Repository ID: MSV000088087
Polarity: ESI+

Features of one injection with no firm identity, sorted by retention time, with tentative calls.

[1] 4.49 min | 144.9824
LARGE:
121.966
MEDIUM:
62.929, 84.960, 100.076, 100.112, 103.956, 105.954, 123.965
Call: Reads as inorganic or metal-containing ion. This scan alone may not settle the call. (p = 0.78)

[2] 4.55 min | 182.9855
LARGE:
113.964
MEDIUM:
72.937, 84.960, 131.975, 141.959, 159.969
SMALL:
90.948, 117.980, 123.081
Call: Reads as inorganic or metal-containing ion. (p = 0.80)

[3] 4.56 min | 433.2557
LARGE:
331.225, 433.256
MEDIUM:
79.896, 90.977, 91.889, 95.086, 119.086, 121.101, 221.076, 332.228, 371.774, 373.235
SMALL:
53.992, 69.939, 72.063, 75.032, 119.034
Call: Best ion formula, uncertain: C23H38NaO6+. (p = 0.79).
Annotated peaks: 433.256: precursor; 373.235: C21H34NaO4+ (C2H4O2 lost); 331.225: C19H32NaO3+; 121.101: C9H13+; 119.086: C9H11+; 119.034: C4H7O4+; 95.086: C7H11+
Candidates for C23H38O6 [M+Na]+, with the chance of each: COC(=O)C=C(C)CCC1(O)C(C)CCC2C(C)(C)C(O)C(OC(C)=O)CC21C (0.13); other (0.87)

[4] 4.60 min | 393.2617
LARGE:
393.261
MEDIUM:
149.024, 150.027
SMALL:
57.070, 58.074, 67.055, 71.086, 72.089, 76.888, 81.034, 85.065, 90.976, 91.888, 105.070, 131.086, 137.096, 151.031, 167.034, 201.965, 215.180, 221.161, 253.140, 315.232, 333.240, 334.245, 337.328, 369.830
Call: The ion is C21H38NaO5+. This scan alone may not settle the call.

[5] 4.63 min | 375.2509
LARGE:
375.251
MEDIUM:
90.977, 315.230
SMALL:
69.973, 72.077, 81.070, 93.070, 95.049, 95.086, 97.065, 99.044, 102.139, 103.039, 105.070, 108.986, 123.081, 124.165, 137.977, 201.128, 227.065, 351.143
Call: Best ion formula, uncertain: C21H36NaO4+. (p = 0.61).
Annotated peaks: 375.251: precursor; 315.230: C19H32NaO2+ (C2H4O2 lost); 201.128: C14H17O+; 123.081: C8H11O+; 105.070: C8H9+; 103.039: C4H7O3+; 99.044: C5H7O2+; 97.065: C6H9O+; 95.086: C7H11+; 95.049: C6H7O+; 93.070: C7H9+; 81.070: C6H9+

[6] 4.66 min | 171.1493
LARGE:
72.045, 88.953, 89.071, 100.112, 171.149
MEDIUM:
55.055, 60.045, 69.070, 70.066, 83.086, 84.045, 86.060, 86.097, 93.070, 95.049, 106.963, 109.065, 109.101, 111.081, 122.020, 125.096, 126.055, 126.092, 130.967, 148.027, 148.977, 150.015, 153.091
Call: Likely formula C9H18N2O ([M+H]+, ion C9H19N2O+). (p = 0.86).
Annotated peaks: 171.149: precursor; 126.092: C7H12NO+ (C2H7N lost); 125.096: C8H13O+ (CH6N2 lost); 111.081: C7H11O+ (C2H8N2 lost); 109.101: C8H13+ (CH6N2O lost); 100.112: C6H14N+ (C3H5NO lost); 93.070: C7H9+ (C2H10N2O lost); 89.071: C3H9N2O+ (C6H10 lost); 86.097: C5H12N+ (C4H7NO lost); 86.060: C4H8NO+ (C5H11N lost); 84.045: C4H6NO+ (C5H13N lost); 83.086: C6H11+ (C3H8N2O lost); 72.045: C3H6NO+ (C6H13N lost); 70.066: C4H8N+; 69.070: C5H9+; 60.045: C2H6NO+; 55.055: C4H7+

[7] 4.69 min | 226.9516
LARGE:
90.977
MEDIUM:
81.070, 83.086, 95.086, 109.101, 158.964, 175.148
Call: Probably not a sample metabolite as such: salt cluster ion, C3H3O6Na4+. (p = 0.97)

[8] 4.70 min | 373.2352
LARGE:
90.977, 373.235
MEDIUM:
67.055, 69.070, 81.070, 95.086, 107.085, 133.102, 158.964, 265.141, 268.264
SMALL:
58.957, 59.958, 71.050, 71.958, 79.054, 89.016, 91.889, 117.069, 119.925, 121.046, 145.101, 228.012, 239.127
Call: Best ion formula, uncertain: C21H34NaO4+.

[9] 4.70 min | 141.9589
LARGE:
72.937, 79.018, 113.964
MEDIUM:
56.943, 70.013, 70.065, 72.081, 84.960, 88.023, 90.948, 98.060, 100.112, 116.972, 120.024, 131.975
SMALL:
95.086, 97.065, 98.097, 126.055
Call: Reads as inorganic or metal-containing ion. (p = 0.80)

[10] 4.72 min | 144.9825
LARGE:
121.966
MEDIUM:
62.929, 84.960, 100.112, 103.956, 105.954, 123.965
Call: Reads as inorganic or metal-containing ion. (p = 0.80)

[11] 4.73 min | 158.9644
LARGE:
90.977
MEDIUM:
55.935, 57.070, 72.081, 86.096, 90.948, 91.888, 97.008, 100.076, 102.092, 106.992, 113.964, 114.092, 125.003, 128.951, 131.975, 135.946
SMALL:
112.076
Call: No annotation.

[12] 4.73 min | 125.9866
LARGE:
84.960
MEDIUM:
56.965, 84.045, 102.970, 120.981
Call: Probably not a sample metabolite as such: calcium adduct ion, CaC3H4NO2+. (p = 0.65)

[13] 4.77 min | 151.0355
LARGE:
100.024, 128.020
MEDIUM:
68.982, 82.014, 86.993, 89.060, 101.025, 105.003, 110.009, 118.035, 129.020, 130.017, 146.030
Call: Probably not a sample metabolite as such: magnesium adduct ion, MgC5H7N2O2+. (p = 0.79)

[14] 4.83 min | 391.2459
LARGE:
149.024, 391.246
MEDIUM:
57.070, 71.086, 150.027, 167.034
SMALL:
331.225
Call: Likely formula C21H36O5 ([M+Na]+, ion C21H36NaO5+). This scan alone may not settle the call. (p = 0.75).
Annotated peaks: 391.246: precursor; 331.225: C19H32NaO3+ (C2H4O2 lost); 167.034: C8H7O4+; 149.024: C8H5O3+; 71.086: C5H11+; 57.070: C4H9+

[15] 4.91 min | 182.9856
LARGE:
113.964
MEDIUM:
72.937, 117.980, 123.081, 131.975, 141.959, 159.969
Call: Reads as inorganic or metal-containing ion. (p = 0.80)

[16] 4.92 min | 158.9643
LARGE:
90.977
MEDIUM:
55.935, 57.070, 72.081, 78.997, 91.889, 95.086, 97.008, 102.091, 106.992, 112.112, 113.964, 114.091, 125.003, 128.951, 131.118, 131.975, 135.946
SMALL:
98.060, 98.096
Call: No annotation.

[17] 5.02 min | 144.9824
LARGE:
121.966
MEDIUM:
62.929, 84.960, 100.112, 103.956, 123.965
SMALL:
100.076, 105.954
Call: Reads as inorganic or metal-containing ion. (p = 0.80)

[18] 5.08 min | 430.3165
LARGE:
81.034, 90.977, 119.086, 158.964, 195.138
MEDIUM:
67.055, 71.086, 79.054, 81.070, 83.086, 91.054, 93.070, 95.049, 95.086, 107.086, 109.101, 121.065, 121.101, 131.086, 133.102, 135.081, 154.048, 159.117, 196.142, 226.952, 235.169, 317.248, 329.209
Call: Best ion formula, uncertain: C23H44NO6+. (p = 0.63).
Annotated peaks: 317.248: C21H33O2+; 235.169: C15H23O2+; 195.138: C12H19O2+; 159.117: C12H15+; 135.081: C9H11O+; 133.102: C10H13+; 131.086: C10H11+; 121.101: C9H13+; 121.065: C8H9O+; 119.086: C9H11+; 109.101: C8H13+; 107.086: C8H11+; 95.086: C7H11+; 95.049: C6H7O+; 93.070: C7H9+; 91.054: C7H7+; 83.086: C6H11+; 81.070: C6H9+; 81.034: C5H5O+; 79.054: C6H7+; 71.086: C5H11+; 67.055: C5H7+

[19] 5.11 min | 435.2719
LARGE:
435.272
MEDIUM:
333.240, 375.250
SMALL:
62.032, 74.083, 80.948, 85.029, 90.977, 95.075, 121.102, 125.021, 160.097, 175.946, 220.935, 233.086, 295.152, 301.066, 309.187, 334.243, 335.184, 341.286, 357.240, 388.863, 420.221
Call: Best ion formula, uncertain: C23H40NaO6+. (p = 0.79).
Annotated peaks: 435.272: precursor; 375.250: C21H36NaO4+ (C2H4O2 lost); 357.240: C21H34NaO3+ (C2H6O3 lost); 335.184: C17H28NaO5+; 333.240: C19H34NaO3+; 295.152: C14H24NaO5+; 125.021: C4H6NaO3+; 121.102: C9H13+; 85.029: C4H5O2+
Candidates for C23H40O6 [M+Na]+, with the chance of each: COC1CCC(C)(OC(C)=O)C2OC(CC1(C)O)C1C2C(C(C)C)CCC1(C)O (0.12); hirsutalin P, COC1CCC(C)(O)C2OC(CC1(C)O)C1C2C(C(C)C)CCC1(C)OC(C)=O (0.09); other (0.79)
